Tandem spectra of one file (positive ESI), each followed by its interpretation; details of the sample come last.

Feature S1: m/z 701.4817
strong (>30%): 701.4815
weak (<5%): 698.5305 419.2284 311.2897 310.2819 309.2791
Likely CCCCCCCCC=CCCCCCCCC(=O)OCCOCCOCCOCCOCCOCCOCCOCCOCCO or a close isomer (C36H70O11, [M+Na]+). Observed at 7.5 min.

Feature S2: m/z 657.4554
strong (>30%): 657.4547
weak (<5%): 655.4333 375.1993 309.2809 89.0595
Best ion formula, uncertain: C34H66NaO10+. This scan alone may not settle the call. Observed at 7.5 min.

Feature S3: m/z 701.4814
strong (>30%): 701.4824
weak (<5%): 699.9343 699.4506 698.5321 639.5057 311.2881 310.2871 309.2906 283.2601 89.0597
Best ion formula, uncertain: C36H70NaO11+. This scan alone may not settle the call. Observed at 7.5 min.
